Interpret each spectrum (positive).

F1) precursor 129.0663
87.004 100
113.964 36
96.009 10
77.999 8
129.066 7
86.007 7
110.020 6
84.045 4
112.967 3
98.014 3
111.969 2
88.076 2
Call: Best ion formula, uncertain: C5H9N2O2+. This spectrum alone may not be enough to confirm it. Much of the strong signal is not assigned to this ion. Elutes at 3.7 min.

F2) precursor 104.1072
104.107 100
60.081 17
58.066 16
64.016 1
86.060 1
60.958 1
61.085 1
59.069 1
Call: [M]+ of C5H14NO; a weak lead is Choline, C[N+](C)(C)CCO or something close to it. Class: Organonitrogen compounds. Elutes at 2.2 min.
Peaks:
  m/z 104.107 precursor
  m/z 60.081 C3H10N+
  m/z 58.066 C3H8N+
Structure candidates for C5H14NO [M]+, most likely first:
  Choline, C[N+](C)(C)CCO (46%)
  something else (54%)

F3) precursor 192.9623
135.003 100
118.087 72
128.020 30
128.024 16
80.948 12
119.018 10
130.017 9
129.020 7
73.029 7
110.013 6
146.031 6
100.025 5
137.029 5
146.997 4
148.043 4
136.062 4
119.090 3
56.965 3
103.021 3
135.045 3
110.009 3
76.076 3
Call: Formula: undetermined. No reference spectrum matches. Elutes at 0.3 min.

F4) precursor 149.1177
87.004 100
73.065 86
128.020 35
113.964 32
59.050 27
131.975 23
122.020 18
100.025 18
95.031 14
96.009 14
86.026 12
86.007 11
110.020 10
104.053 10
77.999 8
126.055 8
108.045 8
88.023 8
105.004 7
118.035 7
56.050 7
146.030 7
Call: C7H17O3+; most likely C7H16O3 as [M+H]+. No structure assigned. Much of the strong signal is not assigned to this ion. Elutes at 1.7 min.

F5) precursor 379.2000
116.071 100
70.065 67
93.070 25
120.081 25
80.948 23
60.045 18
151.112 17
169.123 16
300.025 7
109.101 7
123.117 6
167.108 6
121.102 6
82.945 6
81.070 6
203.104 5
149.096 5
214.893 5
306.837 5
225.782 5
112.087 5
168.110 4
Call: Low-mass fragments fit 123.117 C9H15+, 121.102 C9H13+, 120.081 C8H10N+, 116.071 C5H10NO2+, 109.101 C8H13+, 93.070 C7H9+, 81.070 C6H9+, 70.065 C4H8N+, 60.045 C2H6NO+. Commonly read as 120.081 (phenylalanine immonium), 70.065 (proline immonium), though other structures fit. Formula: undetermined. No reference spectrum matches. Elutes at 2.0 min.

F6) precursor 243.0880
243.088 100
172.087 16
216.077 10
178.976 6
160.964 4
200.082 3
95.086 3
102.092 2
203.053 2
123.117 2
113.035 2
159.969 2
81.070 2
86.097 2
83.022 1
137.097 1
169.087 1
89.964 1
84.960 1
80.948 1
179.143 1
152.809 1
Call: Tentatively lumichrome, Cc1cc2nc3[nH]c(=O)[nH]c(=O)c3nc2cc1C (C12H10N4O2, [M+H]+). Class: Pteridines and derivatives. Elutes at 2.7 min.
Peaks:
  m/z 243.088 precursor
  m/z 216.077 C11H10N3O2+
  m/z 200.082 C11H10N3O+
  m/z 172.087 C10H10N3+
  m/z 113.035 C4H5N2O2+
Structure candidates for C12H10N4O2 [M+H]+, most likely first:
  lumichrome, Cc1cc2nc3[nH]c(=O)[nH]c(=O)c3nc2cc1C (58%)
  9,10-dimethylbenzo[g]pteridine-2,4-dione, Cc1cccc2nc3c(=O)[nH]c(=O)nc-3n(C)c12 (4%)
  something else (38%)

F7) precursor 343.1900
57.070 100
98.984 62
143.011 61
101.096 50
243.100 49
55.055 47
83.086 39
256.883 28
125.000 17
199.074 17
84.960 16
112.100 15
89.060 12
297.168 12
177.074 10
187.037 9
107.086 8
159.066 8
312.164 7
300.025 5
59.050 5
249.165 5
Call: [M+H]+ of C14H31O7P; a weak lead is bis(2-butoxyethyl) 2-hydroxyethyl phosphate, CCCCOCCOP(=O)(OCCO)OCCOCCCC or something close to it. Class: Organic phosphoric acids and derivatives. Elutes at 4.0 min.
Peaks:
  m/z 243.100 C8H20O6P+
  m/z 199.074 C6H16O5P+
  m/z 187.037 C4H12O6P+
  m/z 159.066 C7H11O4+
  m/z 143.011 C2H8O5P+
  m/z 125.000 C2H6O4P+
  m/z 107.086 C8H11+
  m/z 101.096 C6H13O+
  m/z 98.984 H4O4P+
  m/z 89.060 C4H9O2+
  m/z 83.086 C6H11+
  m/z 59.050 C3H7O+
  m/z 57.070 C4H9+
  m/z 55.055 C4H7+
Structure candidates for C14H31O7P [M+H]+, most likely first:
  bis(2-butoxyethyl) 2-hydroxyethyl phosphate, CCCCOCCOP(=O)(OCCO)OCCOCCCC (41%)
  CCCCOCCOCCOP(=O)(O)OCCOCCCC (in silico) (6%)
  something else (53%)

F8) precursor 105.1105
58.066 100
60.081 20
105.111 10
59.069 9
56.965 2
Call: [M]+ of C5H14NO, probably Choline, C[N+](C)(C)CCO. Class: Organonitrogen compounds. What was isolated is the M+1 isotope of that ion. Elutes at 0.2 min.

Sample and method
Source: Mus musculus
MS platform: Q Exactive
Preparation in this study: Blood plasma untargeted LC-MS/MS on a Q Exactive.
Time: 10 weeks
Material: blood plasma
Data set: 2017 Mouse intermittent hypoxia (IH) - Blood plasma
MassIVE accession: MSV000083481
